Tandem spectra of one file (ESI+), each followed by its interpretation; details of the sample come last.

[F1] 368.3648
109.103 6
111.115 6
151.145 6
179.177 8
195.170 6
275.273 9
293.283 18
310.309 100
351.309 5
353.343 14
Candidate ion formulas, none certain: C22H46N3O+, score 0.51. The first would be C22H45N3O as [M+H]+. If C22H46N3O+: fragments: 310.309 C20H40NO+, 293.283 C20H37O+, 275.273 C20H35+, 179.177 C13H23+, 111.115 C8H15+. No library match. Elutes at 607 s.

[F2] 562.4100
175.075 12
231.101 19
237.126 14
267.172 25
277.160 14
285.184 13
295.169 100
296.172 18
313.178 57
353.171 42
Fragments: 295.169 C20H23O2+, 285.184 C19H25O2+, 277.160 C20H21O+, 267.172 C19H23O+, 237.126 C17H17O+, 231.101 C14H15O3+. Likely formula C33H52O6 ([M+NH4]+, ion C33H56NO6+). Confidence 0.77. Elutes at 613 s.

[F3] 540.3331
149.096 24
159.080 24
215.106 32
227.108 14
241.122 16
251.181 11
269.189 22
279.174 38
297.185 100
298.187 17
Likely formula C32H42O6 ([M+NH4]+, ion C32H46NO6+). This scan alone may not settle the call. Confidence 0.80. Elutes at 638 s.

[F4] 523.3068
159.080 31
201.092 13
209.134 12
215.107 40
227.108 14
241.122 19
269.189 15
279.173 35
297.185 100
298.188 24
Ion formula probably C32H43O6+. Another ion of the same compound would help confirm this. Confidence 0.54. Elutes at 639 s.

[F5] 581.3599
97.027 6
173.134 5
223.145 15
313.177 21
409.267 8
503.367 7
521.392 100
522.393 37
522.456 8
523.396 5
Ion formula probably C34H49N2O6+. Another ion of the same compound would help confirm this. Much of the strong signal is not assigned to this ion. Elutes at 639 s.

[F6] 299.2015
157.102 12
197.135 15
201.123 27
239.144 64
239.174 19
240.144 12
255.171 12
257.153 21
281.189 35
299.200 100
Mass differences fit H2O to 281.189, C3H6 to 257.153. Assigned ions: 281.189 C20H25O+, 257.153 C17H21O2+, 239.144 C17H19O+. Ion formula probably C20H27O2+. Confidence 0.84. Elutes at 641 s.

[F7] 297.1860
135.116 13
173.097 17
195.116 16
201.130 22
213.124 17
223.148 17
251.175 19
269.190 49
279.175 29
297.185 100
Mass differences fit H2O to 279.175, CO to 269.190. The ion is C20H25O2+. This scan alone may not settle the call. Confidence 0.93. Elutes at 651 s.

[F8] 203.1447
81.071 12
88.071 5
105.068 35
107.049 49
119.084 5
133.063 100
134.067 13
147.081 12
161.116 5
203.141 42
Mass differences fit C4H8 to 147.081. Candidate ion formulas, none certain: C14H19O+, score 0.54. If C14H19O+: fragments: 133.063 C9H9O+, 107.049 C7H7O+. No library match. Elutes at 659 s.

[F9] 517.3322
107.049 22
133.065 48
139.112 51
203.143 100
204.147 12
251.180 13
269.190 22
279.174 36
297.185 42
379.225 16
Candidate ion formulas, none certain: C26H49N2O6S+, score 0.23. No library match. Elutes at 661 s.

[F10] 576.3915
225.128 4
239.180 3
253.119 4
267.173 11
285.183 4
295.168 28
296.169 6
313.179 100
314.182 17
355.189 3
Ion formula probably C33H54NO7+. This scan alone may not settle the call. Confidence 0.62. Elutes at 698 s.

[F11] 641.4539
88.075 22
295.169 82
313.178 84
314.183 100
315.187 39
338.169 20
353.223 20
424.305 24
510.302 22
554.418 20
By mass alone: 88.075 C4H10NO+. No formula scored well. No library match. Elutes at 701 s.

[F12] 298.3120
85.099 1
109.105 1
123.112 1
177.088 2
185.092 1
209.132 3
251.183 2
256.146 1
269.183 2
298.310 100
By mass alone: 85.099 C6H13+. No formula scored well. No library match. Elutes at 707 s.

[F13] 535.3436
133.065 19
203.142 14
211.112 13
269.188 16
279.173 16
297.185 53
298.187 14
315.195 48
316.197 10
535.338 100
Candidate ion formulas, none certain: C26H51N2O7S+, score 0.11. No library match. Elutes at 711 s.

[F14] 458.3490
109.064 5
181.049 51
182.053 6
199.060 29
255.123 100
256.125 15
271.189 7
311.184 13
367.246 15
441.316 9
No formula scored well. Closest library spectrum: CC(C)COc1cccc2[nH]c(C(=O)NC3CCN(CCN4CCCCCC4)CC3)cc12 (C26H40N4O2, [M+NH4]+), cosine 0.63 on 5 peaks; too weak to name it. Elutes at 719 s.

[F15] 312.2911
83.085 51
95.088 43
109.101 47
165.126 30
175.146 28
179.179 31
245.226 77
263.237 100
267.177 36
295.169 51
Fragment formulas: 263.237 C18H31O+, 245.226 C18H29+. Ion formula probably C19H38NO2+. Much of the strong signal is not assigned to this ion. Elutes at 719 s.

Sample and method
Sample origin: Euphorbia weberbaueri
Instrument: Maxis II q-TOF
Study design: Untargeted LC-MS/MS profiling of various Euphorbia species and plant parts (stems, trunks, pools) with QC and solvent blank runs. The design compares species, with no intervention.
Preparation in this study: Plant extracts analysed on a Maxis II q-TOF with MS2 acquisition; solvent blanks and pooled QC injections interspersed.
Data set: Various plant parts
MassIVE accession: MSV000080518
